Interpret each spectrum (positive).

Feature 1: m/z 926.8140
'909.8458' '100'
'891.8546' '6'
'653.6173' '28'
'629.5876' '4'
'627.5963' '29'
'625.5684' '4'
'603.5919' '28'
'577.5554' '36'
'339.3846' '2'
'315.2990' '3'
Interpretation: Tentative composition C59H108NO6+. RT 28.0 min.

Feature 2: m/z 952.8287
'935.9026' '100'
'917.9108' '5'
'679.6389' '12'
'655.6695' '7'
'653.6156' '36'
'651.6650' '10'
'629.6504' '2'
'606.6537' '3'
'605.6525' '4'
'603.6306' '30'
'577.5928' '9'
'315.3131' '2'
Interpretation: Ion formula C61H110NO6+; adduct and structure open. This scan alone may not settle the call. Some main peaks are unassigned, so the spectrum may be mixed. RT 28.0 min.

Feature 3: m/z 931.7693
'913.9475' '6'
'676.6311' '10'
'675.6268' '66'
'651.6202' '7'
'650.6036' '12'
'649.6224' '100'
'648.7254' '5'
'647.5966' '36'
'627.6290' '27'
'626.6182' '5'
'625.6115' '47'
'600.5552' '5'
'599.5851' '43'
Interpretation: C59H104NaO6+; most likely C59H104O6 as [M+Na]+. No structure assigned. Class: Glycerolipids. This scan alone may not settle the call. RT 28.1 min.
Annotated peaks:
  m/z 649.6224 C44H82NaO+
  m/z 647.5966 C42H79O4+
  m/z 627.6290 C40H83O4+
  m/z 625.6115 C40H81O4+

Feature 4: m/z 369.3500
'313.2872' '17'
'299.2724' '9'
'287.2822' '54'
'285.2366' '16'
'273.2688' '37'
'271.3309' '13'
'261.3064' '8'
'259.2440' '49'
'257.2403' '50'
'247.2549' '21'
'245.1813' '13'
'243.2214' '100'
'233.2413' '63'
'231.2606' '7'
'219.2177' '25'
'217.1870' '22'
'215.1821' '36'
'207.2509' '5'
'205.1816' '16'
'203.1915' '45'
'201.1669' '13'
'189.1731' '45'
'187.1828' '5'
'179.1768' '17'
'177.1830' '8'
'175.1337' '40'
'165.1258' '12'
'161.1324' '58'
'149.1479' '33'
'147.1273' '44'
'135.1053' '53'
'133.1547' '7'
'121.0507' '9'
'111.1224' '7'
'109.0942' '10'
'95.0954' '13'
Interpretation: Tentative composition C27H45+. This scan alone may not settle the call. Some main peaks are unassigned, so the spectrum may be mixed. RT 28.1 min.

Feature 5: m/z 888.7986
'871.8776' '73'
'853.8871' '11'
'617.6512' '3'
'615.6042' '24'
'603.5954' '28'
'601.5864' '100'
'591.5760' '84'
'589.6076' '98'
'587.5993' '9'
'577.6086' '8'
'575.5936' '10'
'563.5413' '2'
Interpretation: Tentative composition C56H106NO6+. RT 28.1 min.

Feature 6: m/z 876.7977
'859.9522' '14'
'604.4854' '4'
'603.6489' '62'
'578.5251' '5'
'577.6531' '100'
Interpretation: Ion formula C55H106NO6+; adduct and structure open. Class: Glycerolipids. This scan alone may not settle the call. RT 28.1 min.

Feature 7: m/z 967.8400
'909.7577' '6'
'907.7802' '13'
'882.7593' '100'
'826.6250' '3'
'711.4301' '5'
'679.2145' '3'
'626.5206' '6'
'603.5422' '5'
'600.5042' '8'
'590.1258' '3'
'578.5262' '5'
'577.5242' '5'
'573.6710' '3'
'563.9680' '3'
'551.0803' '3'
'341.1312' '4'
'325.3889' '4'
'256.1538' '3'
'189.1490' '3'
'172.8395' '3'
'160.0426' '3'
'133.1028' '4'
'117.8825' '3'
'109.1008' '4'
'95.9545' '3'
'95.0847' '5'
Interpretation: Tentative composition C61H111N2O6+. This ion alone may not settle the call. RT 28.1 min.

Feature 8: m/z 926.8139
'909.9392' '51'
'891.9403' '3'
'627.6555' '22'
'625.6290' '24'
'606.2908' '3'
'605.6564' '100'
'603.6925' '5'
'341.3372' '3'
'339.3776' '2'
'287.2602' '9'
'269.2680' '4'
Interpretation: Tentative composition C59H108NO6+. RT 28.2 min.
Annotated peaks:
  m/z 625.6290 C44H81O+
  m/z 605.6564 C42H85O+

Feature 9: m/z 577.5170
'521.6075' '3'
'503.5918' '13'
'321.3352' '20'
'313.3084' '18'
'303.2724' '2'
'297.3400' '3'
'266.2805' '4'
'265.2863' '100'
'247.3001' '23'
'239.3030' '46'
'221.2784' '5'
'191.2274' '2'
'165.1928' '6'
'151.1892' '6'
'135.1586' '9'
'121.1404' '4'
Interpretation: Ion formula C37H69O4+; adduct and structure open. This scan alone may not settle the call. RT 28.2 min.

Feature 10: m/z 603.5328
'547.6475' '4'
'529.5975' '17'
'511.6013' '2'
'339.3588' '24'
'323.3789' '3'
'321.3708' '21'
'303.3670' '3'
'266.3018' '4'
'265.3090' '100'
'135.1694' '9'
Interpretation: Tentative composition C39H71O4+. RT 28.2 min.

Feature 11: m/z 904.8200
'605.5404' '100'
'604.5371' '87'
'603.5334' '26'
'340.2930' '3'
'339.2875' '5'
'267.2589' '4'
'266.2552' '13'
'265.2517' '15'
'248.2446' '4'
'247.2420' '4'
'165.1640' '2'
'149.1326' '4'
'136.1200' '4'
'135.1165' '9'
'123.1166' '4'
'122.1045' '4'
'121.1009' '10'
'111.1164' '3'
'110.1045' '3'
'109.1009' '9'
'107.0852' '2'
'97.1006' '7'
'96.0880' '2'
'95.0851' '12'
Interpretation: Ion formula C57H108NO6+; adduct and structure open. The selected precursor is its M+2 isotope peak. RT 28.2 min.

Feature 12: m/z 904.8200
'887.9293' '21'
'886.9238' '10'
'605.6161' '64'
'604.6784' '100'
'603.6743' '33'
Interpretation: Tentative composition C57H108NO6+. The selected precursor is its M+2 isotope peak. RT 28.2 min.

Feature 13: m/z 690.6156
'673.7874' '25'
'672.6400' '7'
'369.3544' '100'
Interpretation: Tentative composition C47H80NO2+. RT 28.2 min.

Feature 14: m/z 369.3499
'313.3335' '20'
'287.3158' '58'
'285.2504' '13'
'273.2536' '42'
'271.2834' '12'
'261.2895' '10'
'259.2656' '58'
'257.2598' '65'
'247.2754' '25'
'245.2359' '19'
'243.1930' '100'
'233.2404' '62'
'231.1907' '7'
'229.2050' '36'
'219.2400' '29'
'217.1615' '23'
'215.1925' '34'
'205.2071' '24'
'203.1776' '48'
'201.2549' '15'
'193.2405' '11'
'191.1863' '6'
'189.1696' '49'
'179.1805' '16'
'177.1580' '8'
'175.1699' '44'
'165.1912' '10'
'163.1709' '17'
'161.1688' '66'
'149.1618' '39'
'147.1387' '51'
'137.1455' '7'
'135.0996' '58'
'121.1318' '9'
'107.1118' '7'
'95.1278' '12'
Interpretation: Ion formula C27H45+; adduct and structure open. This scan alone may not settle the call. Some main peaks are unassigned, so the spectrum may be mixed. RT 28.3 min.

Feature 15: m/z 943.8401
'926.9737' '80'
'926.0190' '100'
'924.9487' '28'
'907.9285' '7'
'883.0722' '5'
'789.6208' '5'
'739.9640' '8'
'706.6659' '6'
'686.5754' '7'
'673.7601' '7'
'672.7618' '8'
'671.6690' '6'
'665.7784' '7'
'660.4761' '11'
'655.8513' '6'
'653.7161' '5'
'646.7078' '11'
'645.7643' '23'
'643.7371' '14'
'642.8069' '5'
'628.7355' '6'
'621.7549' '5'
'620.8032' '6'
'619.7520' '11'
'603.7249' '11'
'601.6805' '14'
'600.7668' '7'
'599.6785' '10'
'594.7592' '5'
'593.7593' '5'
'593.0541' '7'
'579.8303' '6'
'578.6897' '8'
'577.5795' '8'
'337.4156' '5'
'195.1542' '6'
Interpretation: Tentative composition C59H111N2O6+. This ion alone may not settle the call. RT 28.3 min.

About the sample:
Instrument: LTQ Velos ETD
Study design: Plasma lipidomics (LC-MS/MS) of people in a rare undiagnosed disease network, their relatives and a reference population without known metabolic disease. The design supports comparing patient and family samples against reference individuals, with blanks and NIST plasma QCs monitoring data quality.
Run type: pooled QC
Method: LC-MS/MS lipidomics positive mode
Data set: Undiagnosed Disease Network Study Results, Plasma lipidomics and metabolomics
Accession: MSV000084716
